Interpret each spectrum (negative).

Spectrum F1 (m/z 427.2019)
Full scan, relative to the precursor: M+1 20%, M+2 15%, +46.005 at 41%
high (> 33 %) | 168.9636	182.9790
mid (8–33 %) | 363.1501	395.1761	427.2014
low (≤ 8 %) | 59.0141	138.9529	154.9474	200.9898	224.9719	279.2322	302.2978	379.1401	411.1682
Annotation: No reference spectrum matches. Tentative formulas, best first: C18H35O9S-, score 0.38. Losses from the precursor: CH4O to 395.1761. Retention 881 s. Collision energy 40.

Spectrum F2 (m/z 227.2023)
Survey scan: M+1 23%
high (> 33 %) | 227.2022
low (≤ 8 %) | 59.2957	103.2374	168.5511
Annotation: Tentative composition C14H27O2-. A better scan would help confirm this. Retention 882 s. Collision energy 40.

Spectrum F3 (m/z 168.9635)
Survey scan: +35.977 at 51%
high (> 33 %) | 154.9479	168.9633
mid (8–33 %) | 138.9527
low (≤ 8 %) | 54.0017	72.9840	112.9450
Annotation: Likely inorganic or metal-containing ion. Retention 882 s. Collision energy 40.

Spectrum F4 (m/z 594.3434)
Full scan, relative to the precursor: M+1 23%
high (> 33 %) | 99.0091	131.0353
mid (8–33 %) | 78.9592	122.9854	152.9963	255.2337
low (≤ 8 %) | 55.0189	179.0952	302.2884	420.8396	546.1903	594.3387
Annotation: Likely the lipid PC 20:1;O2 (C28H54NO10P, [M-H]-). Retention 882 s. Collision energy 40.

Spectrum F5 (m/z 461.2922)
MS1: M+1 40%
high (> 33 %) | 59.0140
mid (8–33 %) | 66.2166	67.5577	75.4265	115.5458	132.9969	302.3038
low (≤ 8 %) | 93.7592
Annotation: Tentative composition C27H41O6-. Retention 883 s. Collision energy 40.
Ranked candidates for C26H40O4 [M+HCOO]-: CC(=O)OC1CCC2(C)C(=CCC3C2CCC2(C)C(C(C)CCC(=O)O)CCC32)C1 (12%); none of these (88%)

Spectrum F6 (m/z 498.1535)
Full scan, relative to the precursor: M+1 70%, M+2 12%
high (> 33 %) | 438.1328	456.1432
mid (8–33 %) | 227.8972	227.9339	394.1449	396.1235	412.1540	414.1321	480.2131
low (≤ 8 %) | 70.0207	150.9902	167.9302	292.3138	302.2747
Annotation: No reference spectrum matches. No formula scored well. Losses from the precursor: C2H2O to 456.1432, C2H4O2 to 438.1328, C3H2O3 to 412.1540. Retention 883 s. Collision energy 40.

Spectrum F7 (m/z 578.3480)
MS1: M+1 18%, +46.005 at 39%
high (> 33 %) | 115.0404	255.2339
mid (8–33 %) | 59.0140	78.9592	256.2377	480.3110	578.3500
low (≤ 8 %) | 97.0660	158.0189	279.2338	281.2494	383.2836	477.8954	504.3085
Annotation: C28H53NO9P-; most likely C28H54NO9P as [M-H]-. No structure assigned. Likely class: Glycerophospholipids. Retention 884 s. Collision energy 40.

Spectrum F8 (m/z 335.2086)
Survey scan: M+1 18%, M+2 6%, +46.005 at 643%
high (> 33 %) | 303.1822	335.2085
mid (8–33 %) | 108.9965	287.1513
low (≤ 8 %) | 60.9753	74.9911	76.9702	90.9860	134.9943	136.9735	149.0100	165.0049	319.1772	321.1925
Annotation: Tentative composition C16H31O7-. Another ion of the same compound would help confirm this. Retention 884 s. Collision energy 40.

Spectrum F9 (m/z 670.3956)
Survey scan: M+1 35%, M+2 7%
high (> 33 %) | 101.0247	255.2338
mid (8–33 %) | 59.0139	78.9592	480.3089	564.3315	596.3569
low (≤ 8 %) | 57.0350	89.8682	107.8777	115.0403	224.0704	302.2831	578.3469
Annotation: Tentative composition C31H61NO12P-. Another ion of the same compound would help confirm this. Retention 884 s. Collision energy 40.

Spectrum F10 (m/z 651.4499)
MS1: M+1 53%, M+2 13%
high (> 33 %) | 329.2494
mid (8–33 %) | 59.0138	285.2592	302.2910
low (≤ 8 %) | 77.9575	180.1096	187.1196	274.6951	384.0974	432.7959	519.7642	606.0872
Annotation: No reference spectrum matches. Tentative formulas, best first: C37H63O9-, score 0.84. Top candidate: [M-H]- of C37H64O9. Retention 885 s. Collision energy 40.

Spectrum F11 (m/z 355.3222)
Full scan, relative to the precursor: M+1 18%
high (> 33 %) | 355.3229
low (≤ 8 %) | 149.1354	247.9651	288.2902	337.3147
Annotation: Tentative composition C22H43O3-. Retention 885 s. Collision energy 40.

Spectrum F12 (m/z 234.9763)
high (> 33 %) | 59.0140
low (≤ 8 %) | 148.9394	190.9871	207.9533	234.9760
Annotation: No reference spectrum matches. Tentative formulas, best first: C6H4ClN2O6-, score 0.10. Retention 885 s. Collision energy 40.

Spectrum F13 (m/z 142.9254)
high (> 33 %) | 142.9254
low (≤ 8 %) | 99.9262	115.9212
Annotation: Tentative composition C3BrN2-. Retention 885 s. Collision energy 40.

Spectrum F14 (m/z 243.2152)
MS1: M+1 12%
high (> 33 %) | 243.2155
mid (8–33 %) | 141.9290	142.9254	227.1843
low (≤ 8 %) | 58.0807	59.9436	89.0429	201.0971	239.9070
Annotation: Tentative composition C15H29O2-. The selected precursor is its M+2 isotope peak. Retention 885 s. Collision energy 40.

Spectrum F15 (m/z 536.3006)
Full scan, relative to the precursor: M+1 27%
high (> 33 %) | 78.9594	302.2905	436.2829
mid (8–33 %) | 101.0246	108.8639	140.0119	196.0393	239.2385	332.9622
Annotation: Tentative composition C25H47NO9P-. A better scan would help confirm this. Retention 886 s. Collision energy 40.

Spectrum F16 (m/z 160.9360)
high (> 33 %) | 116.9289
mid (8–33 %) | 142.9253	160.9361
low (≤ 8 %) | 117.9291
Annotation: Likely inorganic or metal-containing ion. Retention 887 s. Collision energy 40.

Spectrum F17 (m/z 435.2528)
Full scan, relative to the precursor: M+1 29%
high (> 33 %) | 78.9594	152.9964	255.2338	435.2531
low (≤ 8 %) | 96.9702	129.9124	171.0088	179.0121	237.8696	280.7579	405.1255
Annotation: Peaks explained: 255.2338 C16H31O2-, 179.0121 C5H8O5P-, 152.9964 C3H6O5P-, 78.9594 O3P-. C21H40O7P-; most likely C21H41O7P as [M-H]-. No structure assigned. Retention 887 s. Collision energy 40.

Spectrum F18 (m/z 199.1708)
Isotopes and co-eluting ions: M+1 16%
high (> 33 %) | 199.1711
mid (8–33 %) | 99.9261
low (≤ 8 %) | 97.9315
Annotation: Composition C12H23O2-; not identified further. Retention 887 s. Collision energy 40.

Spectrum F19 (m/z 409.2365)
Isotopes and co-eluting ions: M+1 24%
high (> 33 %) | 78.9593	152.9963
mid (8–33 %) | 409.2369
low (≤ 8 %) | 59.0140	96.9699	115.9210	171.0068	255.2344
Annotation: Likely the lipid LPA 16:0 (C19H39O7P, [M-H]-). Retention 888 s. Collision energy 40.

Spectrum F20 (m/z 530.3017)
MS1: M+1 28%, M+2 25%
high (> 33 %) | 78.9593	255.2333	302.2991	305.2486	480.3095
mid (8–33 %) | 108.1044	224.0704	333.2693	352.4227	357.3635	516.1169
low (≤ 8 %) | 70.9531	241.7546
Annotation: Likely the lipid LPC 16:0 (C24H50NO7P, [M+Cl]-). Retention 888 s. Collision energy 40.

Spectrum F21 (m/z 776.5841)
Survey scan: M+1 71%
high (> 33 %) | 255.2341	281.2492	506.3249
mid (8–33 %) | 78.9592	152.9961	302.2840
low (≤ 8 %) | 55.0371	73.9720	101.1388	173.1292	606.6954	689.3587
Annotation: Main product ions: 281.2492 C18H33O2-, 255.2341 C16H31O2-, 152.9961 C3H6O5P-, 78.9592 O3P-. Tentative composition C42H83NO9P-. Retention 888 s. Collision energy 40.

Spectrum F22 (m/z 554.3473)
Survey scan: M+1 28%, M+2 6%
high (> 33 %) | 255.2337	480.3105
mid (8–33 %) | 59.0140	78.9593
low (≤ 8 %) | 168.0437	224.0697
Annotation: Fragment formulas: 480.3105 C23H47NO7P-, 255.2337 C16H31O2-, 224.0697 C7H15NO5P-, 78.9593 O3P-, 59.0140 C2H3O2-. Likely the lipid LPC 16:0 (C24H50NO7P, [M+CH3COO]-). Retention 889 s. Collision energy 40.

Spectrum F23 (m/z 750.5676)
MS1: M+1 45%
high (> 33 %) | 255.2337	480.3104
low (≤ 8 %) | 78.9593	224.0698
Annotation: Assigned ions: 480.3104 C23H47NO7P-, 255.2337 C16H31O2-, 78.9593 O3P-. Tentative composition C40H81NO9P-. Retention 889 s. Collision energy 40.

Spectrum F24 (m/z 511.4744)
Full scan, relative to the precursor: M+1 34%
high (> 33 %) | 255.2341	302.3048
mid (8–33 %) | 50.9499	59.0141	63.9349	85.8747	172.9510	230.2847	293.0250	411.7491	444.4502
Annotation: Composition C32H63O4-; not identified further. Much of the strong signal is not assigned to this ion. Retention 889 s. Collision energy 40.

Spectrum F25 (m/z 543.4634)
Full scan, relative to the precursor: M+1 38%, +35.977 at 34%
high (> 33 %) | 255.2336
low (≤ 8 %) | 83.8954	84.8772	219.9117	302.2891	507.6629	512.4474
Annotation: Tentative composition C32H63O6-. A better scan would help confirm this. Retention 889 s. Collision energy 40.

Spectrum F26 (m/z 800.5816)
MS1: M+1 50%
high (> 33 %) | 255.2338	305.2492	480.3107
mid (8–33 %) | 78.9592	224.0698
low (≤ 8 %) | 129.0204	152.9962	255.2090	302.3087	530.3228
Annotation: Fragments: 480.3107 C23H47NO7P-, 305.2492 C20H33O2-, 255.2338 C16H31O2-, 78.9592 O3P-. C44H83NO9P-; most likely C43H82NO7P as [M+HCOO]-. No structure assigned. Retention 890 s. Collision energy 40.

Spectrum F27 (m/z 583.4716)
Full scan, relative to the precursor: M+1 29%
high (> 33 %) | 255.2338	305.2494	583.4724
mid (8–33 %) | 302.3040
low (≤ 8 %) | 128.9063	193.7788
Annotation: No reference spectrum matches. Tentative formulas, best first: C33H63N2O6-, score 0.10. Retention 891 s. Collision energy 40.

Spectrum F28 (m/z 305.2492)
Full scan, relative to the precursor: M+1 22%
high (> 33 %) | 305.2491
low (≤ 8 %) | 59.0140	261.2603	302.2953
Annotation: Peaks explained: 261.2603 C19H33-, 59.0140 C2H3O2-. A weak lead: FA 20:3, C20H34O2, [M-H]-. Retention 893 s. Collision energy 40.

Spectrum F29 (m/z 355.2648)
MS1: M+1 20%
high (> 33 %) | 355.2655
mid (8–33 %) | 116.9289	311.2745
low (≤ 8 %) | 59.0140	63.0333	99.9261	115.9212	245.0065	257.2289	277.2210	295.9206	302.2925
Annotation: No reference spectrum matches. No formula scored well. Losses from the precursor: CO2 to 311.2745. Retention 894 s. Collision energy 40.

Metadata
Organism: Mus musculus
Mass spectrometer: Thermo Q Exactive HF hybrid Orbitrap
Genotype: FMR1 knockout
Material: anterior cingulate cortex
Run details: sample source: Anterior Cingulate Cortex
Study: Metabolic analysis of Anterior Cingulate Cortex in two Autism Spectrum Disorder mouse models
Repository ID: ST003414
